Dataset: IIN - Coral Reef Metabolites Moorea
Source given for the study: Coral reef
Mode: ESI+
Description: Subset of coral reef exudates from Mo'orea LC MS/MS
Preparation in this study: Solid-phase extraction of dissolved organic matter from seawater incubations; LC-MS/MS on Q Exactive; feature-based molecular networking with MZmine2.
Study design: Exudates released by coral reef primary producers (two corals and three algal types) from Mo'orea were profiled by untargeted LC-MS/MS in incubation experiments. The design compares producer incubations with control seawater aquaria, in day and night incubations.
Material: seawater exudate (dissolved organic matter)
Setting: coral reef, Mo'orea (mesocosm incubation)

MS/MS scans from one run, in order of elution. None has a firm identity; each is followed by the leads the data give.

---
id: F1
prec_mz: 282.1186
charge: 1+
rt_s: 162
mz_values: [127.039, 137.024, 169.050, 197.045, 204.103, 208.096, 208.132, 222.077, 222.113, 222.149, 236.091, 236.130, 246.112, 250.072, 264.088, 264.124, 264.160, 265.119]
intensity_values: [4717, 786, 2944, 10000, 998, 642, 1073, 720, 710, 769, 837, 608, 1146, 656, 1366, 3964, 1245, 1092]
assignment: ["C6H7O3+ (loss of C4H13NO5)", "C7H5O3+ (loss of C3H15NO5)", "C8H9O4+ (loss of C2H11NO4)", "C9H9O5+ (loss of CH11NO3)", null, null, null, null, null, null, null, null, null, null, null, null, null, null]
Result: Likely formula C10H16O8 ([M+NH4]+, ion C10H20NO8+).

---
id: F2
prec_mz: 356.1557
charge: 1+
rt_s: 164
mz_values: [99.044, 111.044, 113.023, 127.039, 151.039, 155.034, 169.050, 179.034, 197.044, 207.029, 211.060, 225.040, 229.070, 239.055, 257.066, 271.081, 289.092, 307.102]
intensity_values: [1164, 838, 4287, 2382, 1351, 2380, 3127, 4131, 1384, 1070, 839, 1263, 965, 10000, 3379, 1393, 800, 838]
assignment: ["C5H7O2+", "C6H7O2+", "C5H5O3+", "C6H7O3+", "C8H7O3+", "C7H7O4+", "C8H9O4+ (loss of C5H17NO6)", "C9H7O4+ (loss of C4H19NO6)", null, null, "C10H11O5+ (loss of C3H15NO5)", "C10H9O6+ (loss of C3H17NO4)", "C10H13O6+ (loss of C3H13NO4)", "C11H11O6+ (loss of C2H15NO4)", "C11H13O7+ (loss of C2H13NO3)", "C12H15O7+ (loss of CH11NO3)", "C12H17O8+ (loss of CH9NO2)", "C12H19O9+ (loss of CH7NO)"]
Result: Likely formula C13H22O10 ([M+NH4]+, ion C13H26NO10+).

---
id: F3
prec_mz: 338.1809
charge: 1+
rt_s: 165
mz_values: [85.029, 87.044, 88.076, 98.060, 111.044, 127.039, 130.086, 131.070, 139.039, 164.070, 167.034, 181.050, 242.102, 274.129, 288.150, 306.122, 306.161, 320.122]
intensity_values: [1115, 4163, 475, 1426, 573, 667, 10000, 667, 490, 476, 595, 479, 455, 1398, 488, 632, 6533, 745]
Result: Small ions: 131.070 C6H11O3+, 130.086 C6H12NO2+, 127.039 C6H7O3+, 111.044 C6H7O2+, 98.060 C5H8NO+, 87.044 C4H7O2+, 85.029 C4H5O2+.

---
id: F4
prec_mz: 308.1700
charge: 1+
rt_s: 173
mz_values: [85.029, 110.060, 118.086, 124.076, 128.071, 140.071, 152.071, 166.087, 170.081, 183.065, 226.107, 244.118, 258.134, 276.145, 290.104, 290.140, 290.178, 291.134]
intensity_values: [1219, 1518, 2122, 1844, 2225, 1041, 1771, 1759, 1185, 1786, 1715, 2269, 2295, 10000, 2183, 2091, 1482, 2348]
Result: Losses from the precursor: CH4O to 276.145. Small ions: 140.071 C7H10NO2+, 128.071 C6H10NO2+, 124.076 C7H10NO+, 118.086 C5H12NO2+, 85.029 C4H5O2+. Candidate ion formulas, none certain: C13H26NO7+ (66% of fragment height).

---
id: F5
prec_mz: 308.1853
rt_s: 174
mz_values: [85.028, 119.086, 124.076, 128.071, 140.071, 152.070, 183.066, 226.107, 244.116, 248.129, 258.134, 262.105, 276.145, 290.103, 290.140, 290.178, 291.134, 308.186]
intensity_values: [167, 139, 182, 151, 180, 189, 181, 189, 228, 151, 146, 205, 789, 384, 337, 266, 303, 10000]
assignment: ["C4H5O2+", "C9H11+ (loss of C8H15NO4)", "C7H10NO+ (loss of C10H16O3)", "C6H10NO2+ (loss of C11H16O2)", "C7H10NO2+ (loss of C10H16O2)", "C8H10NO2+ (loss of C9H16O2)", "C9H11O4+ (loss of C8H15N)", "C11H16NO4+ (loss of C6H10)", null, "C14H18NO3+ (loss of C3H8O)", null, null, null, null, null, null, null, "C17H26NO4+ (precursor)"]
Result: Ion formula probably C17H26NO4+. A better scan would help confirm this.

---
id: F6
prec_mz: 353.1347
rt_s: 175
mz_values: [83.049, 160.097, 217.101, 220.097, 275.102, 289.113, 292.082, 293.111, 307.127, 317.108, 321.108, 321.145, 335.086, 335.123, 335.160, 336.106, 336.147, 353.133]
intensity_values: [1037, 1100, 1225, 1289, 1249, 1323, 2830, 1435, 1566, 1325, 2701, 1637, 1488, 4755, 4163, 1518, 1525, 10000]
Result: Ion formula probably C16H21N2O7+. This spectrum alone may not be enough to confirm it.

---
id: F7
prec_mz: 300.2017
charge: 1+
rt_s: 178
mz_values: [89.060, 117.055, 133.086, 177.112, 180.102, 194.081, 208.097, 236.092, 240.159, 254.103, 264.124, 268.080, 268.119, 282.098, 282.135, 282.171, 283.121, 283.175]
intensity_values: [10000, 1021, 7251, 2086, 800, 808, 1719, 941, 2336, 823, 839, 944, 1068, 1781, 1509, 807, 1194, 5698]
assignment: ["C4H9O2+", "C5H9O3+ (loss of C7H21NO4)", "C6H13O3+ (loss of C6H17NO4)", null, null, null, null, null, null, null, null, null, null, null, null, null, null, "C12H27O7+ (loss of NH3)"]
Result: Ion formula probably C12H30NO7+. This ion alone may not settle the call.

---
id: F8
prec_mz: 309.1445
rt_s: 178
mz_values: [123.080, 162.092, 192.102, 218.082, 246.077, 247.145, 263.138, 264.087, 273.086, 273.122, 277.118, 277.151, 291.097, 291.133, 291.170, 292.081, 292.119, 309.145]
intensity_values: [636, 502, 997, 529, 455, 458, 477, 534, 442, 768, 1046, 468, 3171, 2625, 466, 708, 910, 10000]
assignment: ["C8H11O+ (loss of C7H10N2O4)", "C10H12NO+ (loss of C5H9NO4)", "C11H14NO2+ (loss of C4H7NO3)", "C12H12NO3+ (loss of C3H9NO2)", "C13H12NO4+ (loss of C2H9NO)", "C14H19N2O2+ (loss of CH2O3)", "C14H19N2O3+ (loss of CH2O2)", "C13H14NO5+ (loss of C2H7N)", null, null, "C14H17N2O4+ (loss of CH4O)", null, null, "C15H19N2O4+ (loss of H2O)", null, null, "C15H18NO5+ (loss of NH3)", "C15H21N2O5+ (precursor)"]
Result: Ion formula C15H21N2O5+; adduct and structure open.

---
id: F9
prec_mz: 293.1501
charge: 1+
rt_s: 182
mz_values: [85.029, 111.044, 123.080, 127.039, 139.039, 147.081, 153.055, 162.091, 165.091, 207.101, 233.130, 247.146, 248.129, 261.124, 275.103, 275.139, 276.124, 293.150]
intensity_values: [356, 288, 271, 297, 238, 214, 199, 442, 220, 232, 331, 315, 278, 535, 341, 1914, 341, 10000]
assignment: ["C4H5O2+", "C6H7O2+ (loss of C9H14N2O2)", "C8H11O+ (loss of C7H10N2O3)", "C6H7O3+ (loss of C9H14N2O)", "C7H7O3+ (loss of C8H14N2O)", "C10H11O+ (loss of C5H10N2O3)", "C8H9O3+ (loss of C7H12N2O)", "C10H12NO+ (loss of C5H9NO3)", "C10H13O2+ (loss of C5H8N2O2)", null, null, null, "C14H18NO3+ (loss of CH3NO)", "C14H17N2O3+ (loss of CH4O)", null, "C15H19N2O3+ (loss of H2O)", "C15H18NO4+ (loss of NH3)", "C15H21N2O4+ (precursor)"]
Result: Ion formula probably C15H21N2O4+. Possibly formed in the source.

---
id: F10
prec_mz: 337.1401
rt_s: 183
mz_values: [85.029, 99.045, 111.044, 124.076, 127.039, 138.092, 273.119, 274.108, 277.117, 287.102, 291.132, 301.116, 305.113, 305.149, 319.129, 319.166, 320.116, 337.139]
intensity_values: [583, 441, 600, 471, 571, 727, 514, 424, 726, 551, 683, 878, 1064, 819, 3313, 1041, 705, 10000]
assignment: ["C4H5O2+", "C5H7O2+", "C6H7O2+", "C7H10NO+", "C6H7O3+", "C8H12NO+ (loss of C8H9NO5)", null, "C15H16NO4+ (loss of CH5NO2)", null, "C15H15N2O4+ (loss of CH6O2)", null, null, "C15H17N2O5+ (loss of CH4O)", null, "C16H19N2O5+ (loss of H2O)", null, null, "C16H21N2O6+ (precursor)"]
Result: Ion formula probably C16H21N2O6+.

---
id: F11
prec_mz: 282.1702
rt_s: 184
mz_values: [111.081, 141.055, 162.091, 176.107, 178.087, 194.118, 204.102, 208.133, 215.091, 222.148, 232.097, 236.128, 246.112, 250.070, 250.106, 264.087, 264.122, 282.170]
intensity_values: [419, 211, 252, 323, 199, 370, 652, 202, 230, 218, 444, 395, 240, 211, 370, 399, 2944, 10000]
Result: Ion formula probably C15H24NO4+.

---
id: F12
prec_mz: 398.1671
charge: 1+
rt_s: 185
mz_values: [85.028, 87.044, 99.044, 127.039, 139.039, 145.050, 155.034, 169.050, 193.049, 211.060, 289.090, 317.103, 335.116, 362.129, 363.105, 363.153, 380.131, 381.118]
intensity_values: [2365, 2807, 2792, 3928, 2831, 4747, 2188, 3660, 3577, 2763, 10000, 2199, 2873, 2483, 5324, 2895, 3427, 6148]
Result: Small ions: 169.050 C8H9O4+, 155.034 C7H7O4+, 139.039 C7H7O3+, 127.039 C6H7O3+, 99.044 C5H7O2+, 87.044 C4H7O2+, 85.028 C4H5O2+.

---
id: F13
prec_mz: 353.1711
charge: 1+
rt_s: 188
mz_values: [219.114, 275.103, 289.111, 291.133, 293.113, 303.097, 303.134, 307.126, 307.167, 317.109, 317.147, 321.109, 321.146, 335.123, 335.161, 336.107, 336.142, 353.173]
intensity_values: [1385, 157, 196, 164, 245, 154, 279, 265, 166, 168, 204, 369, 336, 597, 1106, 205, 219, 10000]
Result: Losses from the precursor: H2O to 335.161, CH4O to 321.146, CH2O2 to 307.167.

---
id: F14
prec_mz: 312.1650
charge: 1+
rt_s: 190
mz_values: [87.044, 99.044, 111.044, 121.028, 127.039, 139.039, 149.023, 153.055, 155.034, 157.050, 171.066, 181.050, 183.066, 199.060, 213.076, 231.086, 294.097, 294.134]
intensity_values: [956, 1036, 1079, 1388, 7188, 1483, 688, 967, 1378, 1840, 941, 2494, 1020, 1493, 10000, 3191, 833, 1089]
assignment: ["C4H7O2+", "C5H7O2+", "C6H7O2+", "C7H5O2+ (loss of C5H21NO6)", "C6H7O3+ (loss of C6H19NO5)", "C7H7O3+ (loss of C5H19NO5)", "C8H5O3+ (loss of C4H21NO5)", "C8H9O3+ (loss of C4H17NO5)", "C7H7O4+ (loss of C5H19NO4)", "C7H9O4+ (loss of C5H17NO4)", "C8H11O4+ (loss of C4H15NO4)", "C9H9O4+ (loss of C3H17NO4)", "C9H11O4+ (loss of C3H15NO4)", "C9H11O5+ (loss of C3H15NO3)", "C10H13O5+ (loss of C2H13NO3)", "C10H15O6+ (loss of C2H11NO2)", null, null]
Result: Likely formula C12H22O8 ([M+NH4]+, ion C12H26NO8+).

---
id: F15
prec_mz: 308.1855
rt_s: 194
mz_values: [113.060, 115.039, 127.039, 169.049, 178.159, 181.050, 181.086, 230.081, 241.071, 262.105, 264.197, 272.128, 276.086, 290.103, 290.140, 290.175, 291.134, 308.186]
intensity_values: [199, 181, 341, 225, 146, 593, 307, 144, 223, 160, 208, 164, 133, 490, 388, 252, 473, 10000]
assignment: ["C6H9O2+ (loss of C11H17NO2)", "C5H7O3+ (loss of C12H19NO)", "C6H7O3+ (loss of C11H19NO)", "C8H9O4+ (loss of C9H17N)", "C12H20N+ (loss of C5H6O4)", "C9H9O4+ (loss of C8H17N)", "C10H13O3+ (loss of C7H13NO)", null, null, null, "C16H26NO2+ (loss of CO2)", null, null, null, null, "C17H24NO3+ (loss of H2O)", null, "C17H26NO4+ (precursor)"]
Result: Ion formula probably C17H26NO4+.

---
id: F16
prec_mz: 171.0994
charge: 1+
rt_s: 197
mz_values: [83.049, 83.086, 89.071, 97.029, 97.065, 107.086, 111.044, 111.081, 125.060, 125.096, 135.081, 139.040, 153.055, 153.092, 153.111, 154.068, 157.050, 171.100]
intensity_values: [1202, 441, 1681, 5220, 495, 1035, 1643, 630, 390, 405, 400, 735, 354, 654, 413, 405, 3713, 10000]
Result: Ion formula probably C7H16NaO3+. This ion alone may not settle the call.

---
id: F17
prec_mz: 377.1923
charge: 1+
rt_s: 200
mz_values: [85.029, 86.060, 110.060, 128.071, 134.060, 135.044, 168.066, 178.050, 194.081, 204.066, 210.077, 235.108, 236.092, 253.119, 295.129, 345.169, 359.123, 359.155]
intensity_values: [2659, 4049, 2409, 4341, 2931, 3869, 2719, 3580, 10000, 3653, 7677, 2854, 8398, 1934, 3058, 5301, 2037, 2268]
assignment: ["C4H5O2+", "C4H8NO+", "C6H8NO+", "C6H10NO2+", "C8H8NO+", "C8H7O2+", "C8H10NO3+", "C9H8NO3+ (loss of C7H21NO5)", "C10H12NO3+ (loss of C6H17NO5)", "C11H10NO3+ (loss of C5H19NO5)", null, null, null, null, "C14H19N2O5+ (loss of C2H10O3)", null, null, null]
Result: Likely formula C16H28N2O8 ([M+H]+, ion C16H29N2O8+). A better scan would help confirm this.

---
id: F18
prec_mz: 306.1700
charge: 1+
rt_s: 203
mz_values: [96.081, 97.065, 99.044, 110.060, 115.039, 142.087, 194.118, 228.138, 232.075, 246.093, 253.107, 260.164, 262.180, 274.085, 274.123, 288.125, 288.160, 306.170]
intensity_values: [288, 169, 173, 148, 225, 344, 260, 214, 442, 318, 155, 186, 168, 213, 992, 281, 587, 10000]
assignment: ["C6H10N+", "C6H9O+", "C5H7O2+", "C6H8NO+ (loss of C11H16O3)", "C5H7O3+ (loss of C12H17NO)", "C7H12NO2+ (loss of C10H12O2)", "C11H16NO2+ (loss of C6H8O2)", "C15H18NO+ (loss of C2H6O3)", null, null, null, "C16H22NO2+ (loss of CH2O2)", "C16H24NO2+ (loss of CO2)", null, null, null, "C17H22NO3+ (loss of H2O)", "C17H24NO4+ (precursor)"]
Result: Ion formula probably C17H24NO4+. A better scan would help confirm this.
Structure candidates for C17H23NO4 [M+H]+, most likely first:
0.11 COC1CC=C2CCN3CCCC4(O)COC(=O)C=C4C23C1
0.10 COC1CC=C2CCN3CCCC4(CO)OC(=O)C=C4C23C1
0.79 other

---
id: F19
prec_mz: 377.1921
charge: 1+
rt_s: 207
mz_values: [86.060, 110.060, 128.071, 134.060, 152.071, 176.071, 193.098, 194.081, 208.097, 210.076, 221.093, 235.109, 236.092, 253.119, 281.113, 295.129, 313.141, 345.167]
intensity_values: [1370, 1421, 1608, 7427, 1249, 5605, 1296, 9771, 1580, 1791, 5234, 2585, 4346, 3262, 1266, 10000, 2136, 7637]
assignment: ["C4H8NO+", "C6H8NO+", "C6H10NO2+", "C8H8NO+", "C8H10NO2+", "C10H10NO2+", "C10H13N2O2+ (loss of C6H16O6)", "C10H12NO3+ (loss of C6H17NO5)", null, null, null, null, null, null, "C13H17N2O5+ (loss of C3H12O3)", "C14H19N2O5+ (loss of C2H10O3)", "C14H21N2O6+ (loss of C2H8O2)", "C15H25N2O7+ (loss of CH4O)"]
Result: Likely formula C16H28N2O8 ([M+H]+, ion C16H29N2O8+).

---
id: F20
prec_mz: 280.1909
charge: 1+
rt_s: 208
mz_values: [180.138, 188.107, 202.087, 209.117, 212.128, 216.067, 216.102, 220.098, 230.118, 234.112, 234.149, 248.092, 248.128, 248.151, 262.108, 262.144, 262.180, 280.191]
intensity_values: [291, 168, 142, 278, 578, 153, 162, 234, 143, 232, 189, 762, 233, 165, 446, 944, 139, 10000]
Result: Ion formula probably C16H26NO3+.

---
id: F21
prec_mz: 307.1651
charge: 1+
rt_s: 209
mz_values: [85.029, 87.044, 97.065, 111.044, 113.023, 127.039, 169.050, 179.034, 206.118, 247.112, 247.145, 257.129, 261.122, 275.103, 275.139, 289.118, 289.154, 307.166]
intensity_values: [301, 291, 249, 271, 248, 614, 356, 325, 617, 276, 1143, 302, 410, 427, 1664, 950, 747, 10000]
assignment: ["C4H5O2+", "C4H7O2+", "C6H9O+", "C6H7O2+ (loss of C10H16N2O2)", "C5H5O3+ (loss of C11H18N2O)", "C6H7O3+ (loss of C10H16N2O)", "C8H9O4+ (loss of C8H14N2)", "C9H7O4+ (loss of C7H16N2)", "C12H16NO2+ (loss of C4H7NO2)", null, "C14H19N2O2+ (loss of C2H4O2)", "C15H17N2O2+ (loss of CH6O2)", null, null, "C15H19N2O3+ (loss of CH4O)", null, "C16H21N2O3+ (loss of H2O)", "C16H23N2O4+ (precursor)"]
Result: Ion formula probably C16H23N2O4+.
Structure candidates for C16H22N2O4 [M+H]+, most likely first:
0.13 Diatretol, COC1(CC(C)C)NC(=O)C(O)(Cc2ccccc2)NC1=O
0.87 other

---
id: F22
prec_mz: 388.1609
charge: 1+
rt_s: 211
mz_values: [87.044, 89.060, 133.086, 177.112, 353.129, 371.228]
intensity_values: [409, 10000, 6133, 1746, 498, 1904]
assignment: ["C4H7O2+", "C4H9O2+", "C6H13O3+", "C8H17O4+", null, null]
Result: Likely formula C17H22O9 ([M+NH4]+, ion C17H26NO9+).

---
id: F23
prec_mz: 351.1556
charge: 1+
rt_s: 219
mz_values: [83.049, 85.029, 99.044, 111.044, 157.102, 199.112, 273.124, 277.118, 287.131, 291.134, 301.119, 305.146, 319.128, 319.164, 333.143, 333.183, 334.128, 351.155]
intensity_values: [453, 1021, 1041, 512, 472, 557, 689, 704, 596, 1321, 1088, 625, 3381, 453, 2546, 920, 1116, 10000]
assignment: ["C5H7O+", "C4H5O2+", "C5H7O2+", "C6H7O2+", "C12H13+ (loss of C5H10N2O6)", "C14H15O+ (loss of C3H8N2O5)", "C15H17N2O3+ (loss of C2H6O3)", "C14H17N2O4+ (loss of C3H6O2)", null, "C15H19N2O4+ (loss of C2H4O2)", "C16H17N2O4+ (loss of CH6O2)", null, "C16H19N2O5+ (loss of CH4O)", null, null, null, "C17H20NO6+ (loss of NH3)", "C17H23N2O6+ (precursor)"]
Result: Ion formula probably C17H23N2O6+. A better scan would help confirm this.

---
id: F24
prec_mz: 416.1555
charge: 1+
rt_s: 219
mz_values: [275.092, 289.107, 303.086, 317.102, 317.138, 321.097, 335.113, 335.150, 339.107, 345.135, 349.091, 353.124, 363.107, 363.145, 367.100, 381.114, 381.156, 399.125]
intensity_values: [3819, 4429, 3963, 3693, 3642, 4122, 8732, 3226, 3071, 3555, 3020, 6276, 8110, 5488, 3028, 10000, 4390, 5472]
assignment: ["C15H15O5+ (loss of C3H11NO5)", "C16H17O5+ (loss of C2H9NO5)", "C16H15O6+ (loss of C2H11NO4)", "C17H17O6+ (loss of CH9NO4)", null, "C16H17O7+ (loss of C2H9NO3)", "C17H19O7+ (loss of CH7NO3)", null, "C16H19O8+ (loss of C2H7NO2)", null, null, "C17H21O8+ (loss of CH5NO2)", "C18H19O8+ (loss of 2 H2O + NH3)", null, null, null, null, null]
Result: Likely formula C18H22O10 ([M+NH4]+, ion C18H26NO10+).

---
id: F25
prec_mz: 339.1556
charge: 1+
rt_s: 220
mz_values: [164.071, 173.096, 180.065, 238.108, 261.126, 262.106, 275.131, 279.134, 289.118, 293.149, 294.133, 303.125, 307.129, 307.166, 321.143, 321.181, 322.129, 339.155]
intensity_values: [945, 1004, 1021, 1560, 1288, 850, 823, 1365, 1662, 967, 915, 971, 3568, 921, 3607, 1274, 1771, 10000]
assignment: ["C9H10NO2+ (loss of C7H13NO4)", "C12H13O+ (loss of C4H10N2O5)", "C9H10NO3+ (loss of C7H13NO3)", "C12H16NO4+ (loss of C4H7NO2)", null, null, null, "C14H19N2O4+ (loss of C2H4O2)", "C15H17N2O4+ (loss of CH6O2)", null, "C15H20NO5+ (loss of CH3NO)", null, "C15H19N2O5+ (loss of CH4O)", null, null, null, "C16H20NO6+ (loss of NH3)", "C16H23N2O6+ (precursor)"]
Result: Ion formula C16H23N2O6+; adduct and structure open.
